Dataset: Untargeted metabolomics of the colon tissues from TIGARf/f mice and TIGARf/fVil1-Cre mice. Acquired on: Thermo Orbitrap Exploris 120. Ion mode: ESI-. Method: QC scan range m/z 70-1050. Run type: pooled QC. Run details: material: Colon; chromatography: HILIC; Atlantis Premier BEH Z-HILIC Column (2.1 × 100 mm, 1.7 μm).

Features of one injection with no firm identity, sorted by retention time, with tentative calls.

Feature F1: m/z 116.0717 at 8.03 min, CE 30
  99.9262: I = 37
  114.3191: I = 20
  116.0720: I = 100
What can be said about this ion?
Ion formula C5H10NO2-; adduct and structure open. A better scan would help confirm this.

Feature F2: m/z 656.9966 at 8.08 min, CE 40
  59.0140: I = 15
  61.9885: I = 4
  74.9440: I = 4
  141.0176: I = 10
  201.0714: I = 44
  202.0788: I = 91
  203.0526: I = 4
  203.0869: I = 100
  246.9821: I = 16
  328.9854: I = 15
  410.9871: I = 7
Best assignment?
Low-mass fragments fit 59.0140 C2H3O2-. Candidate ion formulas, none certain: C22H13N2O22- (87% of fragment height).

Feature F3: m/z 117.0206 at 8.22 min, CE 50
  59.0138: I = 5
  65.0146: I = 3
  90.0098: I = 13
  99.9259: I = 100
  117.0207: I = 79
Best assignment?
Likely inorganic or metal-containing ion. A better scan would help confirm this. The spectrum may be mixed.

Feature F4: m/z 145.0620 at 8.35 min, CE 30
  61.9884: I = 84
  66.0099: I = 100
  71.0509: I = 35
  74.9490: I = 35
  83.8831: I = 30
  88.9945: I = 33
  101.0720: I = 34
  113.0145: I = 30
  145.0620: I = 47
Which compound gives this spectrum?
Ion formula C5H9N2O3-; adduct and structure open.

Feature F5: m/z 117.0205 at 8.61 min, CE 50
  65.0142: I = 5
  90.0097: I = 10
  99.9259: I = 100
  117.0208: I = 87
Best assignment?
Likely inorganic or metal-containing ion. A better scan would help confirm this. The spectrum may be mixed.

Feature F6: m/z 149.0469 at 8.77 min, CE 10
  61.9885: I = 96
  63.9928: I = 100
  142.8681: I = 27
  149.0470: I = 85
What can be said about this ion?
Best ion formula, uncertain: C6H5N4O-. The spectrum may be mixed.

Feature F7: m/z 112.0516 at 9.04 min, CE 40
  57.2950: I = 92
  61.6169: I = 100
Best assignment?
Ion formula C4H6N3O-; adduct and structure open. A better scan would help confirm this. Much of the strong signal is not assigned to this ion.

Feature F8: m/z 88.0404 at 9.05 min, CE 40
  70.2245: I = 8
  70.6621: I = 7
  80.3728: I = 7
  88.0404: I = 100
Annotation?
Best ion formula, uncertain: C3H6NO2-. A better scan would help confirm this.

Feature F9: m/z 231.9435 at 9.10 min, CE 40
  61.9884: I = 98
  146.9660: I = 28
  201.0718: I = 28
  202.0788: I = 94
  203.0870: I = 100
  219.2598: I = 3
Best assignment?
Reads as salt cluster ion (N3O9Na2-). A better scan would help confirm this.

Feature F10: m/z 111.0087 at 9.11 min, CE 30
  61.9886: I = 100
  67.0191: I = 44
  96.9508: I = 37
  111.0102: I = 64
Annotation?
Ion formula C5H3O3-; adduct and structure open. The spectrum may be mixed.

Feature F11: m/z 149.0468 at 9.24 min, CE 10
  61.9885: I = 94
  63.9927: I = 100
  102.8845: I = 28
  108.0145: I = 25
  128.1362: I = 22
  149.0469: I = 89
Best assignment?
Best ion formula, uncertain: C6H5N4O-. The spectrum may be mixed.

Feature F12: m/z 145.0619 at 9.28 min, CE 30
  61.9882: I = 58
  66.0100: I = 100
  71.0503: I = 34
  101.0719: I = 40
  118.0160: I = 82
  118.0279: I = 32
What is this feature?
Ion formula C5H9N2O3-; adduct and structure open. The spectrum may be mixed.

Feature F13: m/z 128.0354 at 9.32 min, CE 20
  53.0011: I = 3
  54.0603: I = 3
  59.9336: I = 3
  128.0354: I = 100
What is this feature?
Best ion formula, uncertain: C5H6NO3-.

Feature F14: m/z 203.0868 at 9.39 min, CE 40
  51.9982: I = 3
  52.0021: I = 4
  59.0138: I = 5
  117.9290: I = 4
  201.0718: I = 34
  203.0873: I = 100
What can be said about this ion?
Best ion formula, uncertain: C16H11-.

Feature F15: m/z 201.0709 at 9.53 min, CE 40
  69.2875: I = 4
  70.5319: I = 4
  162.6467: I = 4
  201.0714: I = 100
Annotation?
Best ion formula, uncertain: C16H9-. May be an in-source fragment.

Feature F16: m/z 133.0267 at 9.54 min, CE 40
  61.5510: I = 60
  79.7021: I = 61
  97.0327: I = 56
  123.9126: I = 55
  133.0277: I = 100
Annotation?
Ion formula C4HN6-; adduct and structure open. May be an in-source fragment. Much of the strong signal is not assigned to this ion.

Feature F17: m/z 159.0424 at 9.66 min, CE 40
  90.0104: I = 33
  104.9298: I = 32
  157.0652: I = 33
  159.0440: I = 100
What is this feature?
Best ion formula, uncertain: C6H3N6-.

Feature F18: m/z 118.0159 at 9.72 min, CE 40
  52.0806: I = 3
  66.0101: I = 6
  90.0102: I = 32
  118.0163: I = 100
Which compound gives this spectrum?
Ion C4N5-, likely [M-H]- of C4HN5; structure open.

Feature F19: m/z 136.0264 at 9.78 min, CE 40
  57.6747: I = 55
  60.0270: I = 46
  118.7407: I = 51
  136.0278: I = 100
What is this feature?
Ion formula C4H2N5O-; adduct and structure open. A better scan would help confirm this. Much of the strong signal is not assigned to this ion.

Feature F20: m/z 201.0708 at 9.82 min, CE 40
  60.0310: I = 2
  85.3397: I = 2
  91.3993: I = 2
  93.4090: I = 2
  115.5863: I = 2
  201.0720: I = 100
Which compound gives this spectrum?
Best ion formula, uncertain: C16H9-. May be an in-source fragment.

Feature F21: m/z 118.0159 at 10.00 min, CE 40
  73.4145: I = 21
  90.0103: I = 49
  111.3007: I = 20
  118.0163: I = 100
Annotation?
Ion formula C4N5-; adduct and structure open. A better scan would help confirm this.
